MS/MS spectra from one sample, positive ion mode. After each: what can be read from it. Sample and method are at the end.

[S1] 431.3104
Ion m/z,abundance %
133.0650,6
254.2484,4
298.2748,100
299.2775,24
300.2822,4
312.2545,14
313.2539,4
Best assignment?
Tentatively CCCCCCCCCCCCCC(=O)N(CCO)CCN(CC(=O)O)CC(=O)O or a related isomer (C22H42N2O6, [M+H]+). Likely class: Carboxylic acids and derivatives. Retention time: 388 s.
Peak formulas, by exact mass: m/z 133.0650 C9H9O+ | m/z 254.2484 C16H32NO+ | m/z 298.2748 C18H36NO2+ | m/z 312.2545 C18H34NO3+
Ranked candidates for C22H42N2O6 [M+H]+: 68% CCCCCCCCCCCCCC(=O)N(CCO)CCN(CC(=O)O)CC(=O)O | 32% not listed

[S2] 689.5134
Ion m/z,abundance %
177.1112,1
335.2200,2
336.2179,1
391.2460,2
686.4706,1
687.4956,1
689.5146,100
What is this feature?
The ion is C36H74NaO10+. Another ion of the same compound would help confirm this. Retention time: 668 s.

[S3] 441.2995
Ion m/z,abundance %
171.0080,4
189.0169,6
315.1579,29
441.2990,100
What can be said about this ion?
Tentatively Diisononyl phthalate, CC(C)CCCCCCOC(=O)c1ccccc1C(=O)OCCCCCCC(C)C or a related isomer (C26H42O4, [M+Na]+). Likely class: Benzene and substituted derivatives. Retention time: 690 s.
Peak formulas, by exact mass: m/z 315.1579 C17H24NaO4+ | m/z 441.2990 C26H42NaO4+ precursor
Ranked candidates for C26H42O4 [M+Na]+: 64% Diisononyl phthalate, CC(C)CCCCCCOC(=O)c1ccccc1C(=O)OCCCCCCC(C)C | 9% Bis(3,5,5-trimethylhexyl) phthalate, CC(CCOC(=O)c1ccccc1C(=O)OCCC(C)CC(C)(C)C)CC(C)(C)C | 5% Dinonyl phthalate, CCCCCCCCCOC(=O)c1ccccc1C(=O)OCCCCCCCCC | 4% Di(2,6-dimethyl-4-heptyl) phthalate, CC(C)CC(CC(C)C)OC(=O)c1ccccc1C(=O)OC(CC(C)C)CC(C)C | 18% not listed

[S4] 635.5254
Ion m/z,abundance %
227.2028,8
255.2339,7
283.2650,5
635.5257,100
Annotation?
Best ion formula, uncertain: C39H71O6+. Retention time: 798 s.
Peak formulas, by exact mass: m/z 227.2028 C14H27O2+ | m/z 255.2339 C16H31O2+ | m/z 283.2650 C18H35O2+ | m/z 635.5257 C39H71O6+ precursor

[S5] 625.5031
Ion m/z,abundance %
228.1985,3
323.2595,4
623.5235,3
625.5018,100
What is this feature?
Best ion formula, uncertain: C37H69O7+. Retention time: 773 s.

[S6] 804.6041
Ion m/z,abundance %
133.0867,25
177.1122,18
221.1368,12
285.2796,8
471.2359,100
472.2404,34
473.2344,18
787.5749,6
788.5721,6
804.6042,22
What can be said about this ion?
Ion C40H86NO14+, likely [M+NH4]+ of C40H82O14; structure open. Much of the strong signal is not assigned to this ion. Retention time: 553 s.

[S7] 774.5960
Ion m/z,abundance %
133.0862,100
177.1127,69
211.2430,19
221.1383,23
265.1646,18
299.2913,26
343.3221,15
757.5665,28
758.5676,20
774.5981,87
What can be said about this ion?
[M+NH4]+ of C39H80O13; probably CCCCCCCCCCCCCCCOCCOCCOCCOCCOCCOCCOCCOCCOCCOCCOCCOCCO or a near isomer. Likely class: Organooxygen compounds. Retention time: 582 s.
Peak formulas, by exact mass: m/z 133.0862 C6H13O3+ | m/z 177.1127 C8H17O4+ | m/z 211.2430 C15H31+ | m/z 221.1383 C10H21O5+ | m/z 265.1646 C12H25O6+ | m/z 299.2913 C19H39O2+ | m/z 343.3221 C21H43O3+ | m/z 757.5665 C39H81O13+ (NH3 lost) | m/z 758.5676 C38H80NO13+ (CH4 lost) | m/z 774.5981 C39H84NO13+ precursor
Ranked candidates for C39H80O13 [M+NH4]+: 72% CCCCCCCCCCCCCCCOCCOCCOCCOCCOCCOCCOCCOCCOCCOCCOCCOCCO | 28% not listed

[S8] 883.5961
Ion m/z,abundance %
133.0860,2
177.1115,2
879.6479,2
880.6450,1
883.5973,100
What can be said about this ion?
Best ion formula, uncertain: C43H88NaO16+. Another ion of the same compound would help confirm this. Retention time: 521 s.
Peak formulas, by exact mass: m/z 133.0860 C6H13O3+ | m/z 177.1115 C8H17O4+ | m/z 883.5973 C43H88NaO16+ precursor

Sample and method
Study organism: Homo sapiens
Mass spectrometer: maXis
This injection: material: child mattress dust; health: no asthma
Project: Mattress Dust
MassIVE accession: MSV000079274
